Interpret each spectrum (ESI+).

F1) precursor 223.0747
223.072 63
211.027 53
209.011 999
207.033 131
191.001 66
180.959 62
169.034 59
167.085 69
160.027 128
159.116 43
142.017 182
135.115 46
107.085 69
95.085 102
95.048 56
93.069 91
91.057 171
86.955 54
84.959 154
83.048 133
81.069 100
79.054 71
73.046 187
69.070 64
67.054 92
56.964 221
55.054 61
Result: Fragments with one fitting formula: 83.048 C5H7O+, 81.069 C6H9+, 67.054 C5H7+. Formula: undetermined. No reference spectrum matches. It comes off at 378 s.

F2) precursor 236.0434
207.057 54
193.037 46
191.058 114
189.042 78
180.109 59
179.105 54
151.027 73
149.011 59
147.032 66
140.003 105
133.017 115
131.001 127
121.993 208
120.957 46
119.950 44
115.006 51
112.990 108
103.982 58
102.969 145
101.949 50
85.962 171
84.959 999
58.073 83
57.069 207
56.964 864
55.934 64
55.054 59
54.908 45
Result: Fragments with one fitting formula: 57.069 C4H9+, 55.054 C4H7+. Formula: undetermined. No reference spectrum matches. It comes off at 384 s.

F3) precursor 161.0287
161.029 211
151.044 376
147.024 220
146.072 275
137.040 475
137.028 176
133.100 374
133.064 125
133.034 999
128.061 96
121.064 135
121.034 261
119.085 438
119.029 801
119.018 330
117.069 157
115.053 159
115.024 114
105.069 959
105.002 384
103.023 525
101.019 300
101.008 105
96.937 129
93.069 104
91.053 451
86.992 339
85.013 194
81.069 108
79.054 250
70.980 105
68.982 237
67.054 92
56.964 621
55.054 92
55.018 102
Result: Losses from the precursor: CO to 133.034, C2H2O to 119.018, CH2O2 to 115.024, C2H4O2 to 101.008. Fragments with one fitting formula: 115.053 C9H7+. Formula: undetermined. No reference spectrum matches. It comes off at 386 s.

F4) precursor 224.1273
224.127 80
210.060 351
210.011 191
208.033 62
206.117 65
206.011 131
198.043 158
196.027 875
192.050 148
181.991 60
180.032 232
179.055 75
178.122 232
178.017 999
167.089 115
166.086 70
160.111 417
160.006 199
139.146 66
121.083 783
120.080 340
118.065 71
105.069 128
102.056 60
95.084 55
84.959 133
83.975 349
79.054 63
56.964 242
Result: Losses from the precursor: CH2O2 to 178.122, CH2O2 + H2O to 160.111. Fragment formulas: 160.111 C11H14N+, 120.080 C8H10N+. Composition C12H18NO3+; not identified further. Some main peaks are unassigned, so the spectrum may be mixed. It comes off at 387 s.

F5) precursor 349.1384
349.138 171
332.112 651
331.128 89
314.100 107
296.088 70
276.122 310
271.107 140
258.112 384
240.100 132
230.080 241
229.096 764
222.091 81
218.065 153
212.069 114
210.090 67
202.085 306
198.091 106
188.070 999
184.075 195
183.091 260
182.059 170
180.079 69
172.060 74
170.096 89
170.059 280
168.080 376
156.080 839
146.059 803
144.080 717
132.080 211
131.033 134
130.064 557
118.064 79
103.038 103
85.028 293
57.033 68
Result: Losses from the precursor: NH3 to 332.112, H2O + NH3 to 314.100, C8H13NO5 to 146.059. C17H21N2O6+; most likely C17H20N2O6 as [M+H]+. No structure assigned. (p = 0.84). It comes off at 391 s.

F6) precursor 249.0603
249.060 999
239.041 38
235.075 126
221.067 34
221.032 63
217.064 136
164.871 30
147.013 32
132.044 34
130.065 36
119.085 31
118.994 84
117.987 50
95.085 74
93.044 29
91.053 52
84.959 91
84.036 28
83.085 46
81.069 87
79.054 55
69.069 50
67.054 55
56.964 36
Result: Fragments with one fitting formula: 93.044 C5H5N2+. Formula: undetermined. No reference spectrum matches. It comes off at 393 s.

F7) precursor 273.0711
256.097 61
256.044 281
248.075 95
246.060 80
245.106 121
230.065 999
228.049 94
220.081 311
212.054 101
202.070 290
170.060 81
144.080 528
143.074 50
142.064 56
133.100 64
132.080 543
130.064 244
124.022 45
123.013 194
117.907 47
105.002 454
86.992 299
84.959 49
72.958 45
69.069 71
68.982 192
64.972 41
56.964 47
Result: Losses from the precursor: NH3 to 256.044, HNCO to 230.065. Formula candidates: C10H13N2O7+, score 0.80; C11H17N2O2S2+, score 0.18. If right, neutral C10H12N2O7, [M+H]+. Under C10H13N2O7+: fragment formulas: 230.065 C9H12NO6+, 202.070 C8H12NO5+, 132.080 C9H10N+. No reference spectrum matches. It comes off at 395 s.

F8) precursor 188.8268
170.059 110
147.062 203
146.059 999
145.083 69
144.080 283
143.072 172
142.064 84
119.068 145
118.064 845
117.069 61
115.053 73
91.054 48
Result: Formula: undetermined. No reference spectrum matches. It comes off at 396 s.

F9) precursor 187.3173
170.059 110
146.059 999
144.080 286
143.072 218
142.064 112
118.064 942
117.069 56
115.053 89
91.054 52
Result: Formula: undetermined. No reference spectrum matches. It comes off at 396 s.

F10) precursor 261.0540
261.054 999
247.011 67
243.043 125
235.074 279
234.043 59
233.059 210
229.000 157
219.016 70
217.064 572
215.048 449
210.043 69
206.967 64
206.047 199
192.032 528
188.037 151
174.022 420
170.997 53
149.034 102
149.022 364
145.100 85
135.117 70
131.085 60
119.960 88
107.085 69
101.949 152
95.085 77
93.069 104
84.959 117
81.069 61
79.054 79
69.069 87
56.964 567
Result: Reads as calcium adduct ion (CaC11H13N2O3+). (p = 0.81). It comes off at 396 s.

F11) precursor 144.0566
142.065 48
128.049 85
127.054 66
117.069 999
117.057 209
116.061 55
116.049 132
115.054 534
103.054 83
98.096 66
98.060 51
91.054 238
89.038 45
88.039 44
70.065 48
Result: Fragments with one fitting formula: 116.049 C8H6N+, 115.054 C9H7+, 91.054 C7H7+. Formula: undetermined. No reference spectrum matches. It comes off at 397 s.

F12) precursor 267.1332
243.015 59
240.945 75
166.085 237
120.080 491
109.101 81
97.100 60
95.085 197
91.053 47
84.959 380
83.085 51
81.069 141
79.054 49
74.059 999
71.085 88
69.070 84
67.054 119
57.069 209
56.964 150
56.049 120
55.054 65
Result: [M+H]+ of C13H18N2O4; probably H-Thr-Phe-OH, CC(O)C(N)C(=O)NC(Cc1ccccc1)C(=O)O or a near isomer. Likely class: Carboxylic acids and derivatives. (p = 0.87). It comes off at 402 s.
Ranked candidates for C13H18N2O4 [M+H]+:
H-Thr-Phe-OH, CC(O)C(N)C(=O)NC(Cc1ccccc1)C(=O)O (87%)
other (13%)

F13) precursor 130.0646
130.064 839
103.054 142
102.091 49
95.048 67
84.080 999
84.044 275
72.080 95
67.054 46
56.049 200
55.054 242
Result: Losses from the precursor: HCN to 103.054. Best ion formula, uncertain: C9H8N+. This spectrum alone may not be enough to confirm it. It comes off at 404 s.

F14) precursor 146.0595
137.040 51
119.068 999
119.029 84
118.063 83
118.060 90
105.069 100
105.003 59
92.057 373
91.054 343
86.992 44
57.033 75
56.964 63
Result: Peaks explained: 91.054 C7H7+, 57.033 C3H5O+. Composition C9H8NO+; not identified further. May be an in-source fragment. Some main peaks are unassigned, so the spectrum may be mixed. It comes off at 405 s.

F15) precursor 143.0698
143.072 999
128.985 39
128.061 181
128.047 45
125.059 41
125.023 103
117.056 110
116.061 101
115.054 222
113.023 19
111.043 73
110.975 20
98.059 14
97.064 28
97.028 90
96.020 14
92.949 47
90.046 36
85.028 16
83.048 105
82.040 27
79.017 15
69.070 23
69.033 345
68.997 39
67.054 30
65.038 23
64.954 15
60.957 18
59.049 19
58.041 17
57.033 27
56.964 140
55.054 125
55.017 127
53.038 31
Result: Losses from the precursor: H2O to 125.059, CH4O to 111.043, C2H6O to 97.028, C2H4O2 to 83.048. C7H11O3+; most likely C7H10O3 as [M+H]+. No structure assigned. It comes off at 406 s.

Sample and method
Source: Homo sapiens
MS platform: Orbitrap Fusion Lumos
Study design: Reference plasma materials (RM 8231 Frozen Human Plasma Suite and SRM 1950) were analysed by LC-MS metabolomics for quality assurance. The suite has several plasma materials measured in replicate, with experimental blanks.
Extract: cold ethanol protein precipitation
Method: C18 HSS T3, positive mode
Material: plasma (NIST SRM 1950)
Project: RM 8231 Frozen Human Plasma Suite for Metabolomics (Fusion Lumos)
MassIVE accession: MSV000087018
